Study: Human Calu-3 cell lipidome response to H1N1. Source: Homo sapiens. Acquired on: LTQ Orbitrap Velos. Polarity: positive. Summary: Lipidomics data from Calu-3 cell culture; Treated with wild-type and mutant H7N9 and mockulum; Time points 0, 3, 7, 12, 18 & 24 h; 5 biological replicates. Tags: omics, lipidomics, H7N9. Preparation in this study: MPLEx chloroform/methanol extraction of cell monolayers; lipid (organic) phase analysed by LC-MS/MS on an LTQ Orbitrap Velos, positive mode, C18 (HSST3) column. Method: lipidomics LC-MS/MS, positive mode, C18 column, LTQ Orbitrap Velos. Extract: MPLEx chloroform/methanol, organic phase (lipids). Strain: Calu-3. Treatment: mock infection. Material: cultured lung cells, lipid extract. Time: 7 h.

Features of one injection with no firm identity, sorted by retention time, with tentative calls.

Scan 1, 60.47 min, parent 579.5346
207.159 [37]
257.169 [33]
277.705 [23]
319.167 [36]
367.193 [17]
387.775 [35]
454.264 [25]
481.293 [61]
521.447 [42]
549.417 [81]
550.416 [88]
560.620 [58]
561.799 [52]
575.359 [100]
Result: Tentative composition C37H71O4+. A better scan would help confirm this. Much of the strong signal is not assigned to this ion.

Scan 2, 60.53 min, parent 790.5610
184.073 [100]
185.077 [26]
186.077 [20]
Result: Likely formula C42H80NO10P ([M+H]+, ion C42H81NO10P+). A better scan would help confirm this.
Annotated peaks: 184.073 C5H15NO4P+

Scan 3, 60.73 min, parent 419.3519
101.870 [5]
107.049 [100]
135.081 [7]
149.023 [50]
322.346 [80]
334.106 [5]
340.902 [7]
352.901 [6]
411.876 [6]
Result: [M+H]+ of C27H46O3; a weak lead is octadecyl 3-(4-hydroxyphenyl)propanoate, CCCCCCCCCCCCCCCCCCOC(=O)CCc1ccc(O)cc1 or something close to it.

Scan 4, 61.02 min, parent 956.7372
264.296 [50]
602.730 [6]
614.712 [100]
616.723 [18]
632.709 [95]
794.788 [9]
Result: Ion formula C54H102NO12+; adduct and structure open. A better scan would help confirm this.

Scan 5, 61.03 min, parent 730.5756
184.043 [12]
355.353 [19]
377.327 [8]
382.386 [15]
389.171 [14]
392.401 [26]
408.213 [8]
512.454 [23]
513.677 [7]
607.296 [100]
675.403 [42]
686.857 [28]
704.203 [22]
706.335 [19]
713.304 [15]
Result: Tentative composition C41H81NO7P+.

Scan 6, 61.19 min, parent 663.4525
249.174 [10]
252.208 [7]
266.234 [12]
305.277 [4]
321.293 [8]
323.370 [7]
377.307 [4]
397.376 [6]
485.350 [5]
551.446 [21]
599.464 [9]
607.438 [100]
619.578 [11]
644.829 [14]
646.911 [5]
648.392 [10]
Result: Ion formula C42H64O4P+; adduct and structure open. A better scan would help confirm this.

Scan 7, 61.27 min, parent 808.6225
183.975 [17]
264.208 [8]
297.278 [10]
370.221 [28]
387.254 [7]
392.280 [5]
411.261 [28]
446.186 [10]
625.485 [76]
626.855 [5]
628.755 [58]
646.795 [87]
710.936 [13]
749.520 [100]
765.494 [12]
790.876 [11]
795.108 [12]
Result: Ion formula C47H87NO7P+; adduct and structure open. A better scan would help confirm this.

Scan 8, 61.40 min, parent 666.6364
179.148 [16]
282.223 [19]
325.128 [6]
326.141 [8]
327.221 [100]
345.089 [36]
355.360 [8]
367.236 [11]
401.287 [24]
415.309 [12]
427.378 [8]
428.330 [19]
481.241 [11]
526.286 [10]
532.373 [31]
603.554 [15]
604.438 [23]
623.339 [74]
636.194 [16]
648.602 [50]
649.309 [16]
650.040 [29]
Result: Ion formula C42H84NO4+; adduct and structure open. A better scan would help confirm this.

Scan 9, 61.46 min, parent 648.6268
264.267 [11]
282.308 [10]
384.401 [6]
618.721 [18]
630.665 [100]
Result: Ion formula C42H82NO3+; adduct and structure open. A better scan would help confirm this. Much of the strong signal is not assigned to this ion.

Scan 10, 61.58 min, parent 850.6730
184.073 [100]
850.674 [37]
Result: Likely formula C50H92NO7P ([M+H]+, ion C50H93NO7P+). A better scan would help confirm this.
Annotated peaks: 184.073 C5H15NO4P+; 850.674 precursor

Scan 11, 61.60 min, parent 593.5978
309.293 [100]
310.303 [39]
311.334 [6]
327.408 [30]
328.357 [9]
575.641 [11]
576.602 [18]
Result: Tentative composition C38H77N2O2+. A better scan would help confirm this. Much of the strong signal is not assigned to this ion.

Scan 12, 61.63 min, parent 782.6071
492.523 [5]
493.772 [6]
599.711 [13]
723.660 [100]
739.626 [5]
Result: Tentative composition C45H85NO7P+. A better scan would help confirm this. Much of the strong signal is not assigned to this ion.

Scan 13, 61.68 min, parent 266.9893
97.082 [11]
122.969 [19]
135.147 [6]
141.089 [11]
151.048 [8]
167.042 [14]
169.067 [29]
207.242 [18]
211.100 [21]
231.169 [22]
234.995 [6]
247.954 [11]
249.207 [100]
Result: Likely inorganic or metal-containing ion. A better scan would help confirm this.

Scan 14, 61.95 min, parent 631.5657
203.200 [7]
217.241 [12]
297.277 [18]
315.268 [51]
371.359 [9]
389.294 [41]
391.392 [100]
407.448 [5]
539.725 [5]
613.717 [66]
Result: Tentative composition C41H75O4+.
Annotated peaks: 203.200 C12H27O2+; 315.268 C22H35O+; 391.392 C27H51O+

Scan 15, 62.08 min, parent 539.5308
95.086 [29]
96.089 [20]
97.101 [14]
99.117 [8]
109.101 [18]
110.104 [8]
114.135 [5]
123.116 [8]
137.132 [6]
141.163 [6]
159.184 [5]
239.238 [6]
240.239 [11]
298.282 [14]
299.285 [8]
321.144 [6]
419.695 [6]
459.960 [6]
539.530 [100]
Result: Low-mass fragments fit 141.163 C10H21+, 137.132 C10H17+, 123.116 C9H15+, 109.101 C8H13+, 99.117 C7H15+, 97.101 C7H13+, 95.086 C7H11+. No confident formula. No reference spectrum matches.
